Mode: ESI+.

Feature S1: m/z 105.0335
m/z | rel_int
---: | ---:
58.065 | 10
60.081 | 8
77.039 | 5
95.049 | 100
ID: The ion is C7H5O+. Some main peaks are unassigned, so the spectrum may be mixed. CE 35.

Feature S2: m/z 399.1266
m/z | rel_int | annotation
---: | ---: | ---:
199.021 | 6 | C6H8NaO6+
223.061 | 4 | 
223.094 | 100 | C10H16NaO4+ (loss of C6H8O6)
224.098 | 6 | 
319.060 | 6 | 
ID: Best ion formula, uncertain: C16H24NaO10+. Estimated probability 0.75. CE 35.

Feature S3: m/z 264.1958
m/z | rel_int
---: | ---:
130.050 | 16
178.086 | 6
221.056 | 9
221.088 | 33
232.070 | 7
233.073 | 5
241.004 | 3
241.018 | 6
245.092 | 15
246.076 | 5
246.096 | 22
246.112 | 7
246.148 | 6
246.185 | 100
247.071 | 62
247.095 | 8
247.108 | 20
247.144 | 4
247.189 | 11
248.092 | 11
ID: Best ion formula, uncertain: C16H26NO2+. Some main peaks are unassigned, so the spectrum may be mixed. CE 35.

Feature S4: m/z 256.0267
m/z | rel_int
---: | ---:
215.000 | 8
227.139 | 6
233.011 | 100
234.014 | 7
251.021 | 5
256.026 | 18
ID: Probably not a sample metabolite as such: iron adduct ion, FeC9H14NO4+. Estimated probability 0.76. CE 35.

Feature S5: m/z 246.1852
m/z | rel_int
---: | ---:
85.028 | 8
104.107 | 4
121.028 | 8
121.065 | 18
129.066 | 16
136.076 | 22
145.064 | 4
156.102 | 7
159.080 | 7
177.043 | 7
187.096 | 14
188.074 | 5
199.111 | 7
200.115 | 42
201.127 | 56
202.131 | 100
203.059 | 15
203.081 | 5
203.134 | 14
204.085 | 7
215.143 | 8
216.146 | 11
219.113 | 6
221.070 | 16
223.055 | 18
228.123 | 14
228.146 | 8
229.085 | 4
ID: Best ion formula, uncertain: C16H24NO+. Some main peaks are unassigned, so the spectrum may be mixed. CE 35.

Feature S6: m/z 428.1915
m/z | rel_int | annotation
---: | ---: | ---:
177.055 | 4 | 
234.149 | 4 | C14H20NO2+ (loss of C6H10O7)
251.125 | 3 | 
252.159 | 100 | C14H22NO3+ (loss of C6H8O6)
253.163 | 9 | 
279.097 | 5 | 
309.082 | 14 | 
348.955 | 4 | 
409.223 | 4 | 
422.923 | 4 | 
ID: Best ion formula, uncertain: C20H30NO9+. Estimated probability 0.53. CE 35.

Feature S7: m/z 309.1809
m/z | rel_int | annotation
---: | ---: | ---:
96.044 | 4 | C5H6NO+
134.060 | 3 | 
150.091 | 100 | C9H12NO+ (loss of C7H13NO3)
151.095 | 5 | 
152.107 | 4 | 
166.084 | 14 | 
173.030 | 8 | 
178.086 | 3 | 
181.133 | 10 | C10H17N2O+ (loss of C6H8O3)
191.040 | 4 | 
227.139 | 17 | C11H19N2O3+ (loss of C5H6O)
229.155 | 6 | C11H21N2O3+ (loss of C5H4O)
230.118 | 5 | C14H16NO2+ (loss of C2H9NO2)
241.154 | 46 | C12H21N2O3+ (loss of C4H4O)
242.158 | 3 | 
246.149 | 4 | 
249.148 | 4 | C15H21O3+ (loss of CH4N2O)
263.070 | 6 | 
263.175 | 28 | C15H23N2O2+ (loss of CH2O2)
281.081 | 4 | 
291.071 | 11 | 
291.171 | 7 | C16H23N2O3+ (loss of H2O)
292.055 | 3 | 
292.117 | 4 | 
ID: C16H25N2O4+; most likely C16H24N2O4 as [M+H]+. No structure assigned. Estimated probability 0.77. CE 35.

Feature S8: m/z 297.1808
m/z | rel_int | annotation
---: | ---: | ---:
121.028 | 14 | C7H5O2+ (loss of C8H20N2O2)
136.076 | 100 | C8H10NO+ (loss of C7H15NO3)
137.079 | 6 | 
238.107 | 20 | C12H16NO4+ (loss of C3H9N)
274.881 | 3 | 
275.070 | 6 | 
ID: C15H25N2O4+; most likely C15H24N2O4 as [M+H]+. No structure assigned. Estimated probability 0.78. CE 35.
